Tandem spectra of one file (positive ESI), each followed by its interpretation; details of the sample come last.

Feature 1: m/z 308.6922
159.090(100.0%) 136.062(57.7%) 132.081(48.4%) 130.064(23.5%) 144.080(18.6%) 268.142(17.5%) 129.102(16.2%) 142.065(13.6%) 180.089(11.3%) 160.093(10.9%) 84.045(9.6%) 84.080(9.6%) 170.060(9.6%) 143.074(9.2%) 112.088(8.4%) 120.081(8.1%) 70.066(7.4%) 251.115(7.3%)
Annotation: By mass alone: 84.080 C5H10N+, 84.045 C4H6NO+, 70.066 C4H8N+. tR 0.7 min.

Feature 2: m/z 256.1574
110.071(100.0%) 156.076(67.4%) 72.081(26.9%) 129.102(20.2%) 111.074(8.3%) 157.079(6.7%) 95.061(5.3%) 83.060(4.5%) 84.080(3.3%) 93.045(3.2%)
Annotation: By mass alone: 95.061 C5H7N2+, 72.081 C4H10N+. tR 0.8 min.

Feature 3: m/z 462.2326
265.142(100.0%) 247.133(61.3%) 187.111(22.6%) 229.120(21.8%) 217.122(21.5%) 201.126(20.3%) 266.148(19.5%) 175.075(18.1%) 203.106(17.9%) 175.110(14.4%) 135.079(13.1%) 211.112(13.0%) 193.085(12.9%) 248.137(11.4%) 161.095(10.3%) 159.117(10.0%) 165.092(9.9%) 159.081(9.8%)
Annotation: Tentatively dihydrophaseic acid 4-O-glucoside, CC(C=CC1(O)C2(C)COC1(C)CC(OC1OC(CO)C(O)C(O)C1O)C2)=CC(=O)O or a related isomer (C21H32O10, [M+NH4]+). Likely class: Prenol lipids. Confidence 0.66. tR 1.9 min.
Assigned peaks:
  135.079: C9H11O+
  159.081: C11H11O+
  159.117: C12H15+
  161.095: C11H13O+
  175.075: C11H11O2+
  175.110: C12H15O+
  187.111: C13H15O+
  193.085: C11H13O3+
  201.126: C14H17O+
  203.106: C13H15O2+
  211.112: C15H15O+
  217.122: C14H17O2+
  229.120: C15H17O2+
  247.133: C15H19O3+
  265.142: C15H21O4+
Ranked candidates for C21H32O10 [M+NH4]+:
  dihydrophaseic acid 4-O-glucoside, CC(C=CC1(O)C2(C)COC1(C)CC(OC1OC(CO)C(O)C(O)C1O)C2)=CC(=O)O (0.42)
  CC1C2(OC3OC(CO)C(O)C(O)C3O)CC34CC(=O)OC3(CC(O)C4C)C1(C)CO2 (0.11)
  other (0.47)

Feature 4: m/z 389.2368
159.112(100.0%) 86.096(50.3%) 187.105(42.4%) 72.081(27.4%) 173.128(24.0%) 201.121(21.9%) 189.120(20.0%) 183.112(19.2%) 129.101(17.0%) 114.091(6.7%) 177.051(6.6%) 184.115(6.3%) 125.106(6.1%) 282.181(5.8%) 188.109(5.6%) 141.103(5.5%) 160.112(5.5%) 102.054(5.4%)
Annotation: C17H33N4O6+; most likely C17H32N4O6 as [M+H]+. No structure assigned. Likely class: Polypeptides. Confidence 0.81. tR 2.2 min.
Assigned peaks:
  72.081: C4H10N+
  86.096: C5H12N+
  102.054: C4H8NO2+
  114.091: C6H12NO+
  159.112: C7H15N2O2+
  173.128: C8H17N2O2+
  177.051: C5H9N2O5+
  183.112: C9H15N2O2+
  282.181: C14H24N3O3+
Ranked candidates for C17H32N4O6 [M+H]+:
  CCC(C)C(NC(=O)C(N)CO)C(=O)NC(C(=O)NC(C)C(=O)O)C(C)C (0.10)
  CC(C)CC(N)C(=O)NC(CO)C(=O)NC(C(=O)NC(C)C(=O)O)C(C)C (in silico) (0.05)
  CCC(C)C(N)C(=O)NC(CO)C(=O)NC(C(=O)NC(C)C(=O)O)C(C)C (in silico) (0.03)
  other (0.82)

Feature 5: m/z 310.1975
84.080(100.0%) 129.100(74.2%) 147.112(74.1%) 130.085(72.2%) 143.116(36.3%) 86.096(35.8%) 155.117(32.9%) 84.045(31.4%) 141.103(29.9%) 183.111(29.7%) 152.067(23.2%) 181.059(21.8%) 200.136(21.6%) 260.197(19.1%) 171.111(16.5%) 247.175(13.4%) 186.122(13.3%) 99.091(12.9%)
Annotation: By mass alone: 147.112 C6H15N2O2+, 141.103 C7H13N2O+, 99.091 C5H11N2+, 86.096 C5H12N+, 84.080 C5H10N+, 84.045 C4H6NO+. Possible markers: 86.096 (leucine or isoleucine immonium), 84.080 (lysine or pipecolate immonium), 84.045 (glutamate or glutamine fragment). tR 2.3 min.

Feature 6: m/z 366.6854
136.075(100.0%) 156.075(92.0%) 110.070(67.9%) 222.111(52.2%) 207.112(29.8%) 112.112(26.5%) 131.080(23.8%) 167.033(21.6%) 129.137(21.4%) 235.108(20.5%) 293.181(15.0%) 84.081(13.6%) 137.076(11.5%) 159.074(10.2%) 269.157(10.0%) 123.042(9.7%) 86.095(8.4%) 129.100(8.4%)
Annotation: By mass alone: 131.080 C5H11N2O2+, 112.112 C7H14N+, 86.095 C5H12N+, 84.081 C5H10N+. tR 2.3 min.

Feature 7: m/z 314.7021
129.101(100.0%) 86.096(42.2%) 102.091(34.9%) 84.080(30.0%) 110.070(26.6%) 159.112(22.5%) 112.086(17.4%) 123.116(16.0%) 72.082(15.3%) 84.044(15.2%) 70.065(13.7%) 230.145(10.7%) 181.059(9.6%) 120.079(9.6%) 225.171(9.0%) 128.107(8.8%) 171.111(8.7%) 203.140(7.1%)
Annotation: By mass alone: 86.096 C5H12N+, 84.080 C5H10N+, 84.044 C4H6NO+, 72.082 C4H10N+, 70.065 C4H8N+. Possible markers: 86.096 (leucine or isoleucine immonium), 84.080 (lysine or pipecolate immonium), 84.044 (glutamate or glutamine fragment). tR 2.3 min.

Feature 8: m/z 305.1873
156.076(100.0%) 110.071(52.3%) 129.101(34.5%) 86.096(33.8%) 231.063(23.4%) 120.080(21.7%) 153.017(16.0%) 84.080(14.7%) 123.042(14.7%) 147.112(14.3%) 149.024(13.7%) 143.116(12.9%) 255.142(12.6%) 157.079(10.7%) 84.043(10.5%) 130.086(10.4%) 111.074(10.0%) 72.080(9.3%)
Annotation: By mass alone: 147.112 C6H15N2O2+, 130.086 C6H12NO2+, 86.096 C5H12N+, 84.080 C5H10N+, 72.080 C4H10N+. Possible markers: 86.096 (leucine or isoleucine immonium). tR 2.4 min.

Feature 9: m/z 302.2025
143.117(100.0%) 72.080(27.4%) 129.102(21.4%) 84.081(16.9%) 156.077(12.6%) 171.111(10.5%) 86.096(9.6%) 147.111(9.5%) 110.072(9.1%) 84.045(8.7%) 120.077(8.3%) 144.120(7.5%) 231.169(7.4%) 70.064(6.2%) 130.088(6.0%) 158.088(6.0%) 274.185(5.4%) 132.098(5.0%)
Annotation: By mass alone: 86.096 C5H12N+, 84.081 C5H10N+, 84.045 C4H6NO+, 72.080 C4H10N+. Possible markers: 84.081 (lysine or pipecolate immonium). tR 2.4 min.

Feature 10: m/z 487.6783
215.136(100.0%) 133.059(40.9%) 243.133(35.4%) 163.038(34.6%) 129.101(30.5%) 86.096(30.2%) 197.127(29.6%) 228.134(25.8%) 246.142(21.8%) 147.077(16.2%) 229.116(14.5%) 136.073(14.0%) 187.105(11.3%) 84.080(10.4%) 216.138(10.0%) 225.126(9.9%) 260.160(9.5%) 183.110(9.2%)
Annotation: By mass alone: 86.096 C5H12N+, 84.080 C5H10N+. Possible markers: 86.096 (leucine or isoleucine immonium). tR 2.5 min.

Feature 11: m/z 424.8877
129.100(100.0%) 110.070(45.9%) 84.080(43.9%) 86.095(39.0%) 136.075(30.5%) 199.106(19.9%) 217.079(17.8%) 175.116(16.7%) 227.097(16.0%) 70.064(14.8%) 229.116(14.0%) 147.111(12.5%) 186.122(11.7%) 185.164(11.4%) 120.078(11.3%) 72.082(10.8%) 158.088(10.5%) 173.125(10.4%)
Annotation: By mass alone: 86.095 C5H12N+, 84.080 C5H10N+, 72.082 C4H10N+, 70.064 C4H8N+. Possible markers: 86.095 (leucine or isoleucine immonium), 84.080 (lysine or pipecolate immonium). tR 2.6 min.

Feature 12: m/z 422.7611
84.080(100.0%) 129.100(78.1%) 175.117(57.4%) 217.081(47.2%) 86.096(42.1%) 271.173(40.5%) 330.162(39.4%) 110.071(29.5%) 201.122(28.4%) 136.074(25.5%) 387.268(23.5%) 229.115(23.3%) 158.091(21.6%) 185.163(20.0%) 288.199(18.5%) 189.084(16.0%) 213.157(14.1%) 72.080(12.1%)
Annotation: By mass alone: 86.096 C5H12N+, 84.080 C5H10N+, 72.080 C4H10N+. Possible markers: 86.096 (leucine or isoleucine immonium), 84.080 (lysine or pipecolate immonium). tR 2.6 min.

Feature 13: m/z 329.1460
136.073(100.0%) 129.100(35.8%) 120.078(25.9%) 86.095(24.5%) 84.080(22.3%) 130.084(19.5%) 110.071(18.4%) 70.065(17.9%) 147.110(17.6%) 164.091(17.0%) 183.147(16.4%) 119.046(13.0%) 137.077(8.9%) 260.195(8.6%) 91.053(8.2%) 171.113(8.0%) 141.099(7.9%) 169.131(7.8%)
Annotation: By mass alone: 86.095 C5H12N+, 84.080 C5H10N+, 70.065 C4H8N+. Possible markers: 86.095 (leucine or isoleucine immonium), 84.080 (lysine or pipecolate immonium), 70.065 (proline immonium). tR 2.7 min.

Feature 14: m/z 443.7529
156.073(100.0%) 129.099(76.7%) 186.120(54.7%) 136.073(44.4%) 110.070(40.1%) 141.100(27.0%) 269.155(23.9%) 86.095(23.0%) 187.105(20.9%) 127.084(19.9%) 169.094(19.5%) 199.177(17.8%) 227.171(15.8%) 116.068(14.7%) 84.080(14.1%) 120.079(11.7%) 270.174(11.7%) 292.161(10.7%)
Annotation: By mass alone: 86.095 C5H12N+, 84.080 C5H10N+. Possible markers: 86.095 (leucine or isoleucine immonium). tR 2.9 min.

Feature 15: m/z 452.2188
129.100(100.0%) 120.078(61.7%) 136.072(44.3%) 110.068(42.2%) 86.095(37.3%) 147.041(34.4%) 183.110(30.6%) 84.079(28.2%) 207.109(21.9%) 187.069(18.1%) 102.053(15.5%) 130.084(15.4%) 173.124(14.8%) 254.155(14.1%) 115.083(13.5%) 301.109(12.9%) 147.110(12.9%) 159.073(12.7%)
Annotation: By mass alone: 86.095 C5H12N+. Possible markers: 86.095 (leucine or isoleucine immonium). tR 3.0 min.

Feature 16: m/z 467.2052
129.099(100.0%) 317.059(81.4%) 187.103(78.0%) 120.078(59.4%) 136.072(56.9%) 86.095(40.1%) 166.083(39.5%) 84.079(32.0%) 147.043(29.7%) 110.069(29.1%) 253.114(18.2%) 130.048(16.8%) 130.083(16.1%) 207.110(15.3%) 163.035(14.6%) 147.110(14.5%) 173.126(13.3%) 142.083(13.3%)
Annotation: By mass alone: 86.095 C5H12N+. Possible markers: 86.095 (leucine or isoleucine immonium). tR 3.0 min.

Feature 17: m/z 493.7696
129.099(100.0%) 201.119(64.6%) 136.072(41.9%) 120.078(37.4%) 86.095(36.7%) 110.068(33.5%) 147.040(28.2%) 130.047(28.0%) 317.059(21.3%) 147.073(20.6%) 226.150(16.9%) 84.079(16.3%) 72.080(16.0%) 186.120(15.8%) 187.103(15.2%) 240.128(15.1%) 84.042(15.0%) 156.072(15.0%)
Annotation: By mass alone: 86.095 C5H12N+, 72.080 C4H10N+. Possible markers: 86.095 (leucine or isoleucine immonium). tR 3.0 min.

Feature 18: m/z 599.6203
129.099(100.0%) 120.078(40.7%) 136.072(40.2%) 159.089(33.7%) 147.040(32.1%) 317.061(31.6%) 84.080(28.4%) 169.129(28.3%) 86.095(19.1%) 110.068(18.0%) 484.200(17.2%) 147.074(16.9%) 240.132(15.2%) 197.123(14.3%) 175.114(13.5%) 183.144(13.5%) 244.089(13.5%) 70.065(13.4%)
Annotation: By mass alone: 86.095 C5H12N+, 84.080 C5H10N+, 70.065 C4H8N+. Possible markers: 86.095 (leucine or isoleucine immonium), 84.080 (lysine or pipecolate immonium). tR 3.0 min.

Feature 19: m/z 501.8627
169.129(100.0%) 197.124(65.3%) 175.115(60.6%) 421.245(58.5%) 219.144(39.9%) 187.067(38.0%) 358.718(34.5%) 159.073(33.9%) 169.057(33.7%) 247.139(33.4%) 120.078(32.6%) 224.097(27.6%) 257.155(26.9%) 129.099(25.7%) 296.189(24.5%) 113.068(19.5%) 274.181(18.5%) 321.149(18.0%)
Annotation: Unknown. tR 3.2 min.

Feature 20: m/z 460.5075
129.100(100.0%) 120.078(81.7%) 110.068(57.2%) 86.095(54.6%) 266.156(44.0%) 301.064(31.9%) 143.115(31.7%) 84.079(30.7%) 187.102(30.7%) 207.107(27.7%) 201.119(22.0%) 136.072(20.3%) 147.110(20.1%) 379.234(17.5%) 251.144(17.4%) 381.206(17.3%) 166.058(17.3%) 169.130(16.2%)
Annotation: No confident match or formula. tR 3.3 min.

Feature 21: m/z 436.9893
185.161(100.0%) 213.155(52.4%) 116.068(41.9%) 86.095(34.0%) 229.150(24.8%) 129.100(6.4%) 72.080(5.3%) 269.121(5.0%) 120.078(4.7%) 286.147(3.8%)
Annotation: By mass alone: 86.095 C5H12N+, 72.080 C4H10N+. Possible markers: 86.095 (leucine or isoleucine immonium). tR 3.5 min.

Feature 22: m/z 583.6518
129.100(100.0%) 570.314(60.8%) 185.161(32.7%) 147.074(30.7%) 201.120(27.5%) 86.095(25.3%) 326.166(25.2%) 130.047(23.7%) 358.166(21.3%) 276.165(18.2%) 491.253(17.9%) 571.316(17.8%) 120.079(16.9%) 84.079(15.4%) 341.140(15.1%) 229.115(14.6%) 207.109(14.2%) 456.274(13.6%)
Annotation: By mass alone: 86.095 C5H12N+, 84.079 C5H10N+. Possible markers: 86.095 (leucine or isoleucine immonium), 84.079 (lysine or pipecolate immonium). tR 3.5 min.

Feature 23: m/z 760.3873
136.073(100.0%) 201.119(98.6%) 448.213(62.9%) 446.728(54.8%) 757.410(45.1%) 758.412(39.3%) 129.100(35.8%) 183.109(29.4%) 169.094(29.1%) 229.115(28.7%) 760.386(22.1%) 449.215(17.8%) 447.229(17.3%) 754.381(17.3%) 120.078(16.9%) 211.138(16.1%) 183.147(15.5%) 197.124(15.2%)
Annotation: Unassigned. tR 3.6 min.

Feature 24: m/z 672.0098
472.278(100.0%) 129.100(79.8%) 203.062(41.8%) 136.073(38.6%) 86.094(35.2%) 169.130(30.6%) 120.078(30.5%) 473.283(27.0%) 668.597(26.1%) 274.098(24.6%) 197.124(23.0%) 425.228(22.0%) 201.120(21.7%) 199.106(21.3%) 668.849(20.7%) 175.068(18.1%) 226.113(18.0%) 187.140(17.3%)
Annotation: No confident match or formula. tR 3.6 min.

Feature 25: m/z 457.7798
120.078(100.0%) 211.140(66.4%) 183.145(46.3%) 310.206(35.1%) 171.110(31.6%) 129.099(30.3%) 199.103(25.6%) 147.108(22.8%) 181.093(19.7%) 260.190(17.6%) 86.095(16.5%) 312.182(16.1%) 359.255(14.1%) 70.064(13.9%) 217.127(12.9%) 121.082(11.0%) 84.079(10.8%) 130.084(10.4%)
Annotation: By mass alone: 86.095 C5H12N+, 70.064 C4H8N+. Possible markers: 86.095 (leucine or isoleucine immonium). tR 3.6 min.

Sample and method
Organism or sample type: Solanum tuberosum
Mass spectrometer: maXis
Preparation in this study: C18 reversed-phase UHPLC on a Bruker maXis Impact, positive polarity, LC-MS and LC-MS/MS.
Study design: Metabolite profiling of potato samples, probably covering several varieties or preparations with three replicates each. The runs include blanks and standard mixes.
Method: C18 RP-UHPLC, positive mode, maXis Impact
Data set: Food potato 2018
Keywords: Food, potato
